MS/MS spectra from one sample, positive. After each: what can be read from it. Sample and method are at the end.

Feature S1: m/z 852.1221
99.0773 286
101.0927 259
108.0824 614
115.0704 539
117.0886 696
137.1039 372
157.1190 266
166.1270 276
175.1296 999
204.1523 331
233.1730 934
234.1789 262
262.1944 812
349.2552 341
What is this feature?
No confident match or formula. Retention time: 403 s.

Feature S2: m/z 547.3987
113.1274 80
166.0177 25
193.0119 160 C9H5O5+
211.0205 21
261.1396 21
262.2576 20
305.1386 999 C17H21O5+
306.1403 236
323.1472 226 C17H23O6+
324.1510 53
337.1104 30
435.2714 31
524.9355 24
525.2107 22
Best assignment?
Ion C33H55O6+, likely [M+H]+ of C33H54O6; structure open. Class: Benzene and substituted derivatives. Retention time: 432 s.
Candidates for C33H54O6 [M+H]+, with the chance of each: 0.30 Tris(2-ethylhexyl)trimellitate, CCCCC(CC)COC(=O)c1ccc(C(=O)OCC(CC)CCCC)c(C(=O)OCC(CC)CCCC)c1; 0.14 trioctyl benzene-1,2,4-tricarboxylate, CCCCCCCCOC(=O)c1ccc(C(=O)OCCCCCCCC)c(C(=O)OCCCCCCCC)c1; 0.09 tris(6-methylheptyl) benzene-1,2,4-tricarboxylate, CC(C)CCCCCOC(=O)c1ccc(C(=O)OCCCCCC(C)C)c(C(=O)OCCCCCC(C)C)c1; 0.04 trioctan-2-yl benzene-1,2,4-tricarboxylate, CCCCCCC(C)OC(=O)c1ccc(C(=O)OC(C)CCCCCC)c(C(=O)OC(C)CCCCCC)c1; 0.43 not listed

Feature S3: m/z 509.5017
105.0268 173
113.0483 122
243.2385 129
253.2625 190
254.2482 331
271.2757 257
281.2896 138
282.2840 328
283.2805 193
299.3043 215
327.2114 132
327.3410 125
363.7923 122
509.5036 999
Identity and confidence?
The ion is C32H65N2O2+. This scan alone may not settle the call. Retention time: 423 s.

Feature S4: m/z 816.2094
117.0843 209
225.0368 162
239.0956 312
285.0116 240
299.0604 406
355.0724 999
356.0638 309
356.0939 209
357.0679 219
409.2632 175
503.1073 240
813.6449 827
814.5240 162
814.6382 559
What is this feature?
Likely siloxane background ion. This scan alone may not settle the call. Retention time: 412 s.

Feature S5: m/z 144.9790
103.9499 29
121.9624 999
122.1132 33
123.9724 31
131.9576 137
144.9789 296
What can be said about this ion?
Likely inorganic or metal-containing ion. This scan alone may not settle the call. Retention time: 409 s.

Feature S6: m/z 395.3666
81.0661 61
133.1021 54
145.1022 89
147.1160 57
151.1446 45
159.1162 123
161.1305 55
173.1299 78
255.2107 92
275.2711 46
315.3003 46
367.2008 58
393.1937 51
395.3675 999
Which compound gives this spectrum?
Tentative composition C29H47+. This scan alone may not settle the call. Retention time: 403 s.

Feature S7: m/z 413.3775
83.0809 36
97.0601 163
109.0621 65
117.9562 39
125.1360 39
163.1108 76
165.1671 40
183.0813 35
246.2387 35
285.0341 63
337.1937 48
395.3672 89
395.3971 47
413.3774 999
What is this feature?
Tentative composition C29H49O+. Retention time: 433 s.

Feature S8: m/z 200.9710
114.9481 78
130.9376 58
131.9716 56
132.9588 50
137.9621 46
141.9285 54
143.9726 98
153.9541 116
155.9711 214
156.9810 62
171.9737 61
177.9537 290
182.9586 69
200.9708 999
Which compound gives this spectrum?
Likely inorganic or metal-containing ion. This scan alone may not settle the call. Retention time: 448 s.

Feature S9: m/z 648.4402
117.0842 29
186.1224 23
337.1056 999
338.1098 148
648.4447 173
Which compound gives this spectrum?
Ranked ion formulas (unconfirmed): C37H63NO6P+ 0.09. Retention time: 444 s.

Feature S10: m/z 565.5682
237.1066 18
281.2967 104 C18H37N2+
282.2804 357 C18H36NO+
283.2801 72
284.2894 19
299.3033 115 C18H39N2O+
300.3066 25
309.3253 100 C20H41N2+
310.3101 503 C20H40NO+
311.2874 23
311.3160 86
327.3417 98
328.3453 16
565.5669 999 C36H73N2O2+ precursor
Identity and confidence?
Likely N-[2-(hexadecanoylamino)ethyl]octadecanamide, CCCCCCCCCCCCCCCCCC(=O)NCCNC(=O)CCCCCCCCCCCCCCC or a close isomer (C36H72N2O2, [M+H]+). Retention time: 442 s.
Candidates for C36H72N2O2 [M+H]+, with the chance of each: 0.72 N-[2-(hexadecanoylamino)ethyl]octadecanamide, CCCCCCCCCCCCCCCCCC(=O)NCCNC(=O)CCCCCCCCCCCCCCC; 0.28 not listed

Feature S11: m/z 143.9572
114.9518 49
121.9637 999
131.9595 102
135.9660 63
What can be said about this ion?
Likely inorganic or metal-containing ion. This scan alone may not settle the call. Retention time: 420 s.

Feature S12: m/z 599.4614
117.0884 68
166.1236 73
247.0039 73
283.0754 56
317.1708 258 C19H25O4+
365.1378 122
373.0322 61
411.3634 999 C29H47O+ loss of C9H16O4
412.3685 444
413.3658 110
455.9945 59
558.0072 70
597.5336 54
599.4531 64
What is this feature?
Tentative composition C38H63O5+. This scan alone may not settle the call. Retention time: 397 s.
Candidates for C38H62O5 [M+H]+, with the chance of each: 0.10 CCC(CCC(C)C1CCC2C3C(=O)C=C4CC(OC(=O)CCCCCCCC(=O)O)CCC4(C)C3CCC12C)C(C)C (in silico); 0.90 not listed

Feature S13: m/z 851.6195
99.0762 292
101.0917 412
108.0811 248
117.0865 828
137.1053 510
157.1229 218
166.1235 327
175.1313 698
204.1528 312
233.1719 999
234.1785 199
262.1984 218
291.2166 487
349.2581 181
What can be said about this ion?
Small ions: 166.1235 C10H16NO+, 157.1229 C9H17O2+, 108.0811 C7H10N+. Retention time: 404 s.

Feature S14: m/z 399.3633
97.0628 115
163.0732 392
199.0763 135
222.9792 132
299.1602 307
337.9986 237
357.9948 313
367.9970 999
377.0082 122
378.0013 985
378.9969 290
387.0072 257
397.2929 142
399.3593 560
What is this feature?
Tentative composition C28H47O+. This scan alone may not settle the call. Much of the strong signal is not assigned to this ion. Retention time: 419 s.

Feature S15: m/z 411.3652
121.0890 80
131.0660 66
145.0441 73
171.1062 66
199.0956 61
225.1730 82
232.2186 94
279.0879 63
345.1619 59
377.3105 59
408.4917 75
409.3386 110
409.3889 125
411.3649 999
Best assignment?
Tentative composition C29H47O+. This scan alone may not settle the call. Retention time: 397 s.

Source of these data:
Source: Homo sapiens
MS platform: maXis
Sample: material: skin; clinical group: healthy
Project: DrugMetabolism
Tags: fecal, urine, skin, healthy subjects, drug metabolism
